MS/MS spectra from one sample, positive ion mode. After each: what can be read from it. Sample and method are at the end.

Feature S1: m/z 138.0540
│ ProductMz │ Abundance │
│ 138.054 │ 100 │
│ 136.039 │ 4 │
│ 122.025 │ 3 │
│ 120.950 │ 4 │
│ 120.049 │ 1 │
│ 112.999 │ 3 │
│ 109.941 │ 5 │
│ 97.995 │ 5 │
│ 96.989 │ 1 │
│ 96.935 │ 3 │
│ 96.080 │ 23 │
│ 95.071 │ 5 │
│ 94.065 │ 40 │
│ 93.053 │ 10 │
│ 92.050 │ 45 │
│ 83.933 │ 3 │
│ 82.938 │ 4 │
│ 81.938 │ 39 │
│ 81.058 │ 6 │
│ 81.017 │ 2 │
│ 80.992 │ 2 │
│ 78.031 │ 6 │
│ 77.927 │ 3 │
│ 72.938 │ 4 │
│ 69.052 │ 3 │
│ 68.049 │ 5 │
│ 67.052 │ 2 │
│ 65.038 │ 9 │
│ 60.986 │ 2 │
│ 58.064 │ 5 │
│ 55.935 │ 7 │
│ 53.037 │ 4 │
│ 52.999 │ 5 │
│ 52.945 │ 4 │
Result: Peaks explained: 94.065 C6H8N+, 92.050 C6H6N+, 65.038 C5H5+. Composition C7H8NO2+; not identified further. Elutes at 0.3 min.

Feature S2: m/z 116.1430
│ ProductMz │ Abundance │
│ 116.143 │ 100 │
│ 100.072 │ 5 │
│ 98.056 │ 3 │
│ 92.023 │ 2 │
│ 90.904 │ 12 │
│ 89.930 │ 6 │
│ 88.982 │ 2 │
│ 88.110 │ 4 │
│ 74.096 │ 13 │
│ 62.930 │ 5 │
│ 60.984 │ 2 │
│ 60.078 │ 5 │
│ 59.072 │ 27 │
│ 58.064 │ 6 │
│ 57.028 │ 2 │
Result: Composition C7H18N+; not identified further. Class: Organonitrogen compounds. This scan alone may not settle the call. Elutes at 0.4 min.

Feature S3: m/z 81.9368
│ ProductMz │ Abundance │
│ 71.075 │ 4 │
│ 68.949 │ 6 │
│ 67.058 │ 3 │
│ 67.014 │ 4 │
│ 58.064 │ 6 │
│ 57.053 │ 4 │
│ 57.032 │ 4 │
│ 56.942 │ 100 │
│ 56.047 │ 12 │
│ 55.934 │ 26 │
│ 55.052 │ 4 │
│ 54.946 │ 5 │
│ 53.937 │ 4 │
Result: Reads as inorganic or metal-containing ion. Elutes at 0.4 min.

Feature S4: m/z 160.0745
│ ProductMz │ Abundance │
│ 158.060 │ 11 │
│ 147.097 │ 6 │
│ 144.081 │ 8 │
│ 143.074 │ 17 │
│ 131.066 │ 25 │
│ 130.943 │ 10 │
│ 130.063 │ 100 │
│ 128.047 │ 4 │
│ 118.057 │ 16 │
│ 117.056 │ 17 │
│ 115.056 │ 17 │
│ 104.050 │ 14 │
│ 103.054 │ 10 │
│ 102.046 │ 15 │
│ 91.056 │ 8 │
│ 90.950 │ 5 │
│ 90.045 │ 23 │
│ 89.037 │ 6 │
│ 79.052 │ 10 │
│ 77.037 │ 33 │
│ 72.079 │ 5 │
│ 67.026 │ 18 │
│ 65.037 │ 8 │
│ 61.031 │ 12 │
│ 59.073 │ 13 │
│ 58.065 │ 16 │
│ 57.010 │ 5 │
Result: Main product ions: 104.050 C7H6N+, 77.037 C6H5+. Composition C10H10NO+; not identified further. Elutes at 0.5 min.

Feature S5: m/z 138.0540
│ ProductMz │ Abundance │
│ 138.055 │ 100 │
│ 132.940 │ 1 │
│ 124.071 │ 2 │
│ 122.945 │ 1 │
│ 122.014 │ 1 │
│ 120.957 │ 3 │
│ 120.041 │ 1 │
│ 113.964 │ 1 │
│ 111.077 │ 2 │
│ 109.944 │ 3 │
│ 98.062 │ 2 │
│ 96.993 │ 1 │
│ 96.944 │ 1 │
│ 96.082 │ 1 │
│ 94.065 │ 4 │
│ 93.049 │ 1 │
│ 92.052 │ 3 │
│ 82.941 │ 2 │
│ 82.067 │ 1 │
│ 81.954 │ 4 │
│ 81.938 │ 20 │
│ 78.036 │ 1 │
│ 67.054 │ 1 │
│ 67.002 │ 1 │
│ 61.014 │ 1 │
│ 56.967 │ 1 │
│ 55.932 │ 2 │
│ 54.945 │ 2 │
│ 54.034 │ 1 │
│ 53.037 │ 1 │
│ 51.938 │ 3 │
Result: Assigned ions: 94.065 C6H8N+, 67.054 C5H7+, 54.034 C3H4N+, 53.037 C4H5+. Best ion formula, uncertain: C7H8NO2+. Elutes at 0.6 min.

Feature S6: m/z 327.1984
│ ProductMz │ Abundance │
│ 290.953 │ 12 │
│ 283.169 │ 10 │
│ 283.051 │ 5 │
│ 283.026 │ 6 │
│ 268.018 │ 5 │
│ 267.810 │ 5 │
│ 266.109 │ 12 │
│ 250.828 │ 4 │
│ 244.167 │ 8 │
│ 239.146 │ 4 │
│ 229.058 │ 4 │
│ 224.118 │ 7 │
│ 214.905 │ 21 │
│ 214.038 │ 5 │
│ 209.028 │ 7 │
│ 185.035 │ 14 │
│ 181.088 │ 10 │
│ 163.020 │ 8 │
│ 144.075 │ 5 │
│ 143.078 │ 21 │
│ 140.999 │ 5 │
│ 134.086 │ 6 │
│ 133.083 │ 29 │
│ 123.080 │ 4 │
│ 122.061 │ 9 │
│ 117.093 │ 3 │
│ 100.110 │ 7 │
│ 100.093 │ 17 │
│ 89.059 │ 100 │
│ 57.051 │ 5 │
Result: Fragment formulas: 239.146 C10H23O6+, 89.059 C4H9O2+. [M+H]+ of C14H30O8; best candidate, uncertain: heptaethylene glycol, OCCOCCOCCOCCOCCOCCOCCO. Some main peaks are unassigned, so the spectrum may be mixed. Elutes at 1.0 min.

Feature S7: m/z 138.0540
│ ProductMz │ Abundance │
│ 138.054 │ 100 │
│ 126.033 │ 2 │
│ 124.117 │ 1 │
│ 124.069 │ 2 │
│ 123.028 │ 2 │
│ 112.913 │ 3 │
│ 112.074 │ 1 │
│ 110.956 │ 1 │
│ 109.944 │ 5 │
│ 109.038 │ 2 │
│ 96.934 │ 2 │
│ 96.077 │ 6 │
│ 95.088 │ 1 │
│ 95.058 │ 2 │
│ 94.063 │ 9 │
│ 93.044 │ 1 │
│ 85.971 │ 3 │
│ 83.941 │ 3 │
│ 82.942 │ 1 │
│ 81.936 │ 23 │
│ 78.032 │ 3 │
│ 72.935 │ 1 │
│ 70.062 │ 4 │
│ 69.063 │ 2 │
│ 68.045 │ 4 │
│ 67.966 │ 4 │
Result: Peaks explained: 94.063 C6H8N+, 78.032 C5H4N+. Best ion formula, uncertain: C7H8NO2+. Elutes at 1.1 min.

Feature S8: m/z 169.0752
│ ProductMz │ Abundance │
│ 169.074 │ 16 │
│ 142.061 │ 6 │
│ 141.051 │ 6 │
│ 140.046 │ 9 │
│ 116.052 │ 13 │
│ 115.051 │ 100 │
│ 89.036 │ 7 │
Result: Composition C11H9N2+; not identified further. This scan alone may not settle the call. Some main peaks are unassigned, so the spectrum may be mixed. Elutes at 1.1 min.

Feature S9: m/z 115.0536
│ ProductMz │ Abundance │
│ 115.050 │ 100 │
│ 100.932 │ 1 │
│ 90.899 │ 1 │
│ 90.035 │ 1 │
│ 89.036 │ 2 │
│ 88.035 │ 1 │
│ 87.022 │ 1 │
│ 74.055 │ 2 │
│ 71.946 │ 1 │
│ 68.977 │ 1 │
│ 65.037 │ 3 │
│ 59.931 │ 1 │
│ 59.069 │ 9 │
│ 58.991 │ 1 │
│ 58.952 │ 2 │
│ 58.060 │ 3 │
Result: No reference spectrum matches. No formula scored well. Precursor loses C2H4 to 87.022, C4H8 to 58.991. Elutes at 1.1 min.

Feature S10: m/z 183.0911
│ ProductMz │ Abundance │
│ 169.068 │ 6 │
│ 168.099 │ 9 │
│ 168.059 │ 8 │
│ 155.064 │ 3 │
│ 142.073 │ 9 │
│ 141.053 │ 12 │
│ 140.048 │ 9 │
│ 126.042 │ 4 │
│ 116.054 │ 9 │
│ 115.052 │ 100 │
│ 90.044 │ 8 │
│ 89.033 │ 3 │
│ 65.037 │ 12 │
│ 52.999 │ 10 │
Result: [M+H]+ of C12H10N2; a weak lead is Harman, Cc1nccc2c1[nH]c1ccccc12 or something close to it. Elutes at 1.2 min.
Structure candidates for C12H10N2 [M+H]+, most likely first: 43% Harman, Cc1nccc2c1[nH]c1ccccc12 | 8% Marinoquinoline A, Cc1nc2ccccc2c2cc[nH]c12 | 4% Cc1[nH]ccc2c3ccccc3nc1-2 (in silico) | 45% other

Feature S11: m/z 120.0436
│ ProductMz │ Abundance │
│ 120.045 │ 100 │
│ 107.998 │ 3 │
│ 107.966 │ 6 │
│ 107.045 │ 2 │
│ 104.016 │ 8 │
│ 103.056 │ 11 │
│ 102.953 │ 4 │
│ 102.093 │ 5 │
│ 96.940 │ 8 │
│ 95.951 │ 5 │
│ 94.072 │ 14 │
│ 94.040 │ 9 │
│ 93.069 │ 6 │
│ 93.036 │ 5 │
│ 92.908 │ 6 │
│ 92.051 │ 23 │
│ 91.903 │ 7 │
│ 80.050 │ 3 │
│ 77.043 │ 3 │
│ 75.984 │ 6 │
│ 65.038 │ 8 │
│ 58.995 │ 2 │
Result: Assigned ions: 92.051 C6H6N+, 65.038 C5H5+. Likely formula C7H5NO ([M+H]+, ion C7H6NO+). Elutes at 1.2 min.

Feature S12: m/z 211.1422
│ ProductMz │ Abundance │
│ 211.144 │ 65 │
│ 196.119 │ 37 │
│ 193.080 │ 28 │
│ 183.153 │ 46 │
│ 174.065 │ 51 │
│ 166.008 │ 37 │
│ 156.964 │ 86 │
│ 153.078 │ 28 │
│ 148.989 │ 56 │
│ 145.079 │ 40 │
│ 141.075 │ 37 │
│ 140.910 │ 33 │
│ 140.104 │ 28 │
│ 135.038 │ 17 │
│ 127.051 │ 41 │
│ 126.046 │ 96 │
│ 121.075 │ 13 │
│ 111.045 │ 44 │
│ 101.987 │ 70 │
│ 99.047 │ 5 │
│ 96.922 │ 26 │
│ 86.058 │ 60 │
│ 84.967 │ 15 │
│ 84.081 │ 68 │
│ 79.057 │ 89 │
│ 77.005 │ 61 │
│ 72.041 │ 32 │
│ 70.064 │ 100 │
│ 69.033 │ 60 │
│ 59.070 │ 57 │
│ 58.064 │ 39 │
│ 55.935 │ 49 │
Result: Composition C11H19N2O2+; not identified further. This scan alone may not settle the call. Some main peaks are unassigned, so the spectrum may be mixed. Elutes at 1.2 min.

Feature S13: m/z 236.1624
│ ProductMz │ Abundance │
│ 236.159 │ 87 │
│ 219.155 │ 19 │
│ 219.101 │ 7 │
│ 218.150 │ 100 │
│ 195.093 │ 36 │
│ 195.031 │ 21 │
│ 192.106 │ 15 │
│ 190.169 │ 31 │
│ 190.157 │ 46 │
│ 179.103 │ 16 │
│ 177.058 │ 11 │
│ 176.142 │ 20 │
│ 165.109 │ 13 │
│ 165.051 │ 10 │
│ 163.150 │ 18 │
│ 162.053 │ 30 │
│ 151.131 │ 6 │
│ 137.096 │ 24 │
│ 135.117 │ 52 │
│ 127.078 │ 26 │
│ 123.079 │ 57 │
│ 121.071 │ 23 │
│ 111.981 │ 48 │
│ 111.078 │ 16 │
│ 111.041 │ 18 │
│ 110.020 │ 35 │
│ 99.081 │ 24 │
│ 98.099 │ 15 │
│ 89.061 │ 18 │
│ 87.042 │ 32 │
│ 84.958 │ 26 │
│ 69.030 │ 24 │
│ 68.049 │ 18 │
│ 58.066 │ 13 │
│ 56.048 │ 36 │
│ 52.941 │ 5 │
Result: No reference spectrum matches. No formula scored well. Precursor loses CH2O2 to 190.157, C2H4O2 to 176.142. Small ions: 135.117 C10H15+, 99.081 C6H11O+, 89.061 C4H9O2+, 58.066 C3H8N+, 56.048 C3H6N+. Often a marker: 89.061 (polyethylene glycol unit); isomers are possible. Elutes at 1.3 min.

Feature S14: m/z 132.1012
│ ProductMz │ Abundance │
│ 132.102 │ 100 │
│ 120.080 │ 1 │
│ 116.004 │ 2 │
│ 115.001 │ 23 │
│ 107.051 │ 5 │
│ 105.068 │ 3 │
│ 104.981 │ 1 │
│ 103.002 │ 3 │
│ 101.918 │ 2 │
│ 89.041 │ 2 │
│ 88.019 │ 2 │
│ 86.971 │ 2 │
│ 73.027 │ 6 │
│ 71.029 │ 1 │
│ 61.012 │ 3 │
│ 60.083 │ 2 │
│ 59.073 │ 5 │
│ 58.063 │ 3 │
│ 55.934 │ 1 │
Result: Best ion formula, uncertain: C6H14NO2+. Elutes at 1.3 min.

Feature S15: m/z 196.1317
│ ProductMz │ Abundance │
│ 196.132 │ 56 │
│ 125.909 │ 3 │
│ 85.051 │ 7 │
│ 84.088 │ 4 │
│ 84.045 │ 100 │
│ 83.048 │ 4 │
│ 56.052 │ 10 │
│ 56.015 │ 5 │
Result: Composition C11H18NO2+; not identified further. This scan alone may not settle the call. Elutes at 1.4 min.

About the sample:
Species: Antarctic bacteria
Acquired on: Agilent QTOF
Treatment: untreated control
Medium: ISP4
Data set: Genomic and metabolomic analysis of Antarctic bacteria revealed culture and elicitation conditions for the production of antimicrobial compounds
